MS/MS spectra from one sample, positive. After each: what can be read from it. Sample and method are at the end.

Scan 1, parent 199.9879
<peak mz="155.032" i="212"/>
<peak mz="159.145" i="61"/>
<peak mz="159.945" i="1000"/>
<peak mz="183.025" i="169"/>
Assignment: Likely inorganic or metal-containing ion. This scan alone may not settle the call. Confidence 0.78. Eluted at 2.6 min. Energy setting: 35.

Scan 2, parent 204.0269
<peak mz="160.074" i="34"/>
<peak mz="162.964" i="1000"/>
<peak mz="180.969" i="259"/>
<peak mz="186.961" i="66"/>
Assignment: Likely inorganic or metal-containing ion. Confidence 0.65. Eluted at 2.7 min. Energy setting: 35.

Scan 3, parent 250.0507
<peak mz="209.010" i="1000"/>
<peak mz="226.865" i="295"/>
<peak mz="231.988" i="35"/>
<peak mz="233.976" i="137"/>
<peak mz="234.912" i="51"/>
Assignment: Likely inorganic or metal-containing ion. This scan alone may not settle the call. Confidence 0.78. Eluted at 4.8 min. Energy setting: 35.

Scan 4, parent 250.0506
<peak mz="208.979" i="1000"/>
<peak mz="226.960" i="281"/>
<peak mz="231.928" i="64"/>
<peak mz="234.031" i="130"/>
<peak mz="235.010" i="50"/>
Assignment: Likely inorganic or metal-containing ion. This scan alone may not settle the call. Confidence 0.78. Eluted at 5.6 min. Energy setting: 35.

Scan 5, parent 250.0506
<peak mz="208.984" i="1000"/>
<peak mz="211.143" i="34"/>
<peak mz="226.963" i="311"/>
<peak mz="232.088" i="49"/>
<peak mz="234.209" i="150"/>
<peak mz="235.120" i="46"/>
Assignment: Likely inorganic or metal-containing ion. This scan alone may not settle the call. Confidence 0.78. Eluted at 6.1 min. Energy setting: 35.

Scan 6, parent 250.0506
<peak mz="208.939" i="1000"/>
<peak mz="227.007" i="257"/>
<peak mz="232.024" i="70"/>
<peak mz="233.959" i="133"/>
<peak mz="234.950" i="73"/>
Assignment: Likely inorganic or metal-containing ion. This scan alone may not settle the call. Confidence 0.78. Eluted at 6.5 min. Energy setting: 35.

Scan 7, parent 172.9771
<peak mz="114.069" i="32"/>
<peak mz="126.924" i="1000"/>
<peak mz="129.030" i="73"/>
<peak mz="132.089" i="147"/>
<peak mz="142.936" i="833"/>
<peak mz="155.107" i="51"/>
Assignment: Likely inorganic or metal-containing ion. This scan alone may not settle the call. Confidence 0.78. Eluted at 7.7 min. Energy setting: 35.

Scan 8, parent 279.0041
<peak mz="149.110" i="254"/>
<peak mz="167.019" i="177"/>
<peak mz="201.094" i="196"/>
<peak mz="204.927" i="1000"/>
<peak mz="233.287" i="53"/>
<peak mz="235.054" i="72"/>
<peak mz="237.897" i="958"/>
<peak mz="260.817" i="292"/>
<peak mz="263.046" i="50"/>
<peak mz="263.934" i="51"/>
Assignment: Likely inorganic or metal-containing ion. This scan alone may not settle the call. Confidence 0.78. Eluted at 7.8 min. Energy setting: 35.

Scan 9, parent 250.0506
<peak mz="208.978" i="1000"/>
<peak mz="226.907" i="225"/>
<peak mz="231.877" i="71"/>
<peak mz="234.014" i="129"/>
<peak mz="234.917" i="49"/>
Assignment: Likely inorganic or metal-containing ion. This scan alone may not settle the call. Confidence 0.78. Eluted at 8.8 min. Energy setting: 35.

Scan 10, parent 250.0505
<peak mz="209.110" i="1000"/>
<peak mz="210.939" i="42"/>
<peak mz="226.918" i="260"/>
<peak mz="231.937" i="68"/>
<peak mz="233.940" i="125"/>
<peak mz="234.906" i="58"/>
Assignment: Likely inorganic or metal-containing ion. This scan alone may not settle the call. Confidence 0.78. Eluted at 9.2 min. Energy setting: 35.

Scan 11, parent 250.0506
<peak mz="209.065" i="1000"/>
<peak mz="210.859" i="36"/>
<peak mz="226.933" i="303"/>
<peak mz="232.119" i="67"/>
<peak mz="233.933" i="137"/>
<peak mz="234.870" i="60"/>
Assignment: Likely inorganic or metal-containing ion. This scan alone may not settle the call. Confidence 0.78. Eluted at 10.7 min. Energy setting: 35.

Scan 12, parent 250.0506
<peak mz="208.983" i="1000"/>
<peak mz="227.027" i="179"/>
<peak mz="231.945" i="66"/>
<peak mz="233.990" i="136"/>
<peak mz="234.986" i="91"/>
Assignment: Likely inorganic or metal-containing ion. This scan alone may not settle the call. Confidence 0.78. Eluted at 11.4 min. Energy setting: 35.

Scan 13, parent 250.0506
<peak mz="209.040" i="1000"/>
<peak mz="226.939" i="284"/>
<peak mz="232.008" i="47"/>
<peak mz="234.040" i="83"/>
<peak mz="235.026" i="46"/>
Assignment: Likely inorganic or metal-containing ion. This scan alone may not settle the call. Confidence 0.78. Eluted at 13.0 min. Energy setting: 35.

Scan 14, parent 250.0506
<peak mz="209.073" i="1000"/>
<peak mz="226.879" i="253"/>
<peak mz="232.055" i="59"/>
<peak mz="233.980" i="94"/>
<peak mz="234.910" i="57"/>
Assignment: Likely inorganic or metal-containing ion. This scan alone may not settle the call. Confidence 0.78. Eluted at 13.5 min. Energy setting: 35.

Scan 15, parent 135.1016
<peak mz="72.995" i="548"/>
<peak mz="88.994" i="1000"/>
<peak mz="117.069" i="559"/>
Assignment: Ion formula probably C6H15O3+. Much of the strong signal is not assigned to this ion. Eluted at 17.7 min. Energy setting: 35.

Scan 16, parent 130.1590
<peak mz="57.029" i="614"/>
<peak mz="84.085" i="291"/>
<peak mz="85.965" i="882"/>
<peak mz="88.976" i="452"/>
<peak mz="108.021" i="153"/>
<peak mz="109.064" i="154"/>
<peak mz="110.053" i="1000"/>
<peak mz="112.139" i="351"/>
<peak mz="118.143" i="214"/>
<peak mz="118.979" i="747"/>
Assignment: Ion formula probably C8H20N+. Much of the strong signal is not assigned to this ion. Eluted at 18.8 min. Energy setting: 35.

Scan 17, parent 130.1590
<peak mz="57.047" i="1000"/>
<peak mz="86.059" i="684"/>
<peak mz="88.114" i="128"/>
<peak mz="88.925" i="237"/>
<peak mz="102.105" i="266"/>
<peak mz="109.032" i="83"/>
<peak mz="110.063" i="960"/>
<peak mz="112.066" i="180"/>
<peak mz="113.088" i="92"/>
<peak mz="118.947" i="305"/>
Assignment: Ion formula probably C8H20N+. Much of the strong signal is not assigned to this ion. Eluted at 19.2 min. Energy setting: 35.

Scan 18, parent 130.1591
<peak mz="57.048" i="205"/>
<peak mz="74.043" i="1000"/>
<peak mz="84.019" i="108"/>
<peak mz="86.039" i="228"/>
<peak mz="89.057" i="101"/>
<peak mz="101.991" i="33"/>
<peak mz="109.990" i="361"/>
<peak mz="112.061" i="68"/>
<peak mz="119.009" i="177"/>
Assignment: Ion formula probably C8H20N+. Much of the strong signal is not assigned to this ion. Eluted at 19.9 min. Energy setting: 35.

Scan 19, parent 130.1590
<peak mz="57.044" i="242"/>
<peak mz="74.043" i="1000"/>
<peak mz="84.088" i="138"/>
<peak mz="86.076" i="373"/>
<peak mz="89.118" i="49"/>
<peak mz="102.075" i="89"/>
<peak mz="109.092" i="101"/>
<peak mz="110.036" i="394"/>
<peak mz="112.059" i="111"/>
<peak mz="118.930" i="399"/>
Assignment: Ion formula probably C8H20N+. Much of the strong signal is not assigned to this ion. Eluted at 21.7 min. Energy setting: 35.

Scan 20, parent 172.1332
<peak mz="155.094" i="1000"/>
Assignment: Ion formula probably C9H18NO2+. Eluted at 23.8 min. Energy setting: 35.

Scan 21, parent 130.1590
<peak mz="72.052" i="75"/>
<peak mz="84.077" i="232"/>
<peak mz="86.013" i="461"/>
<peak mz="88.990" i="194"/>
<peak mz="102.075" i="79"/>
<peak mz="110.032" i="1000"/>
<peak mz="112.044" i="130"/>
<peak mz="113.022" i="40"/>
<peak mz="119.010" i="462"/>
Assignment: Ion formula probably C8H20N+. Much of the strong signal is not assigned to this ion. Eluted at 26.7 min. Energy setting: 35.

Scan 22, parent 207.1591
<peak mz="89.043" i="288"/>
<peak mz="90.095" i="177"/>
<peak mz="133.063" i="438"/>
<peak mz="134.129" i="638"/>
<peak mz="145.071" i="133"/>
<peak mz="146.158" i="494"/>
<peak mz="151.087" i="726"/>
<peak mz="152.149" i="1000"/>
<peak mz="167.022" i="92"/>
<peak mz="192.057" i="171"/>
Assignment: Ion formula probably C10H23O4+. This scan alone may not settle the call. Much of the strong signal is not assigned to this ion. Eluted at 27.1 min. Energy setting: 35.

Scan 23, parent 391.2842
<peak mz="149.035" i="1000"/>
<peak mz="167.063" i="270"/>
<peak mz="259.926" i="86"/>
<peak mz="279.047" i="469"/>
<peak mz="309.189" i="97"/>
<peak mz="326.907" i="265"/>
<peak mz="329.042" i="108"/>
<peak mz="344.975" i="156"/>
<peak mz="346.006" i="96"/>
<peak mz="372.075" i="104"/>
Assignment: Ion formula probably C24H39O4+. This scan alone may not settle the call. Much of the strong signal is not assigned to this ion. Eluted at 28.8 min. Energy setting: 35.

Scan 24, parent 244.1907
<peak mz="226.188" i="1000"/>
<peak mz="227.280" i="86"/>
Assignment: Ion formula C13H26NO3+; adduct and structure open. This scan alone may not settle the call. Much of the strong signal is not assigned to this ion. Eluted at 31.5 min. Energy setting: 35.

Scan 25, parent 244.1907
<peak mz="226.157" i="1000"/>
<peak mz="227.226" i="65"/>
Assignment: Ion formula C13H26NO3+; adduct and structure open. This scan alone may not settle the call. Confidence 0.98. Eluted at 31.6 min. Energy setting: 35.

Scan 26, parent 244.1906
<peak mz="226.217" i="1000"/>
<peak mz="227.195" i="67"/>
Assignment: Ion formula C13H26NO3+; adduct and structure open. This scan alone may not settle the call. Much of the strong signal is not assigned to this ion. Eluted at 31.6 min. Energy setting: 35.

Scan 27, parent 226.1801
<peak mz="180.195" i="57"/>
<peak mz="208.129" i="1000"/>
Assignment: Ion formula C13H24NO2+; adduct and structure open. Another ion of the same compound would help confirm this. Much of the strong signal is not assigned to this ion. Eluted at 31.6 min. Energy setting: 35.

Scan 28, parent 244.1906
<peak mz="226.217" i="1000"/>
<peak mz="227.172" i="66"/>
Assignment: Ion formula C13H26NO3+; adduct and structure open. This scan alone may not settle the call. Much of the strong signal is not assigned to this ion. Eluted at 31.6 min. Energy setting: 35.

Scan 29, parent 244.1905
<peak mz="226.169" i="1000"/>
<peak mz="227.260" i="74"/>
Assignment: Ion formula C13H26NO3+; adduct and structure open. This scan alone may not settle the call. Much of the strong signal is not assigned to this ion. Eluted at 31.7 min. Energy setting: 35.

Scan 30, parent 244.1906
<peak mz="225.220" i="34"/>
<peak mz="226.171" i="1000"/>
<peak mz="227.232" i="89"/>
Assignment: Ion formula probably C13H26NO3+. This scan alone may not settle the call. Much of the strong signal is not assigned to this ion. Eluted at 31.7 min. Energy setting: 35.

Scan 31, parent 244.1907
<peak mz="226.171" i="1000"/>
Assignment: Ion formula probably C13H26NO3+. This scan alone may not settle the call. Much of the strong signal is not assigned to this ion. Eluted at 31.8 min. Energy setting: 35.

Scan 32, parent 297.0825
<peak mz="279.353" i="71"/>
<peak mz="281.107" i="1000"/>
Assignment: Likely siloxane background ion. This scan alone may not settle the call. Confidence 0.93. Eluted at 33.4 min. Energy setting: 35.

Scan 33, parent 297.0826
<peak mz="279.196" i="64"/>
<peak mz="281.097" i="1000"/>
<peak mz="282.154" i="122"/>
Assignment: Likely siloxane background ion. This scan alone may not settle the call. Confidence 0.93. Eluted at 34.8 min. Energy setting: 35.

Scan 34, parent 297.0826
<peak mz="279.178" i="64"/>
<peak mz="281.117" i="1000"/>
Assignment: Likely siloxane background ion. This scan alone may not settle the call. Confidence 0.93. Eluted at 35.6 min. Energy setting: 35.

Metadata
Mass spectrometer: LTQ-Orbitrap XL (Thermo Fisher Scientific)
This injection: blank or medium control
Study: Physcomitrella patens metabolite analysis using stable isotopes
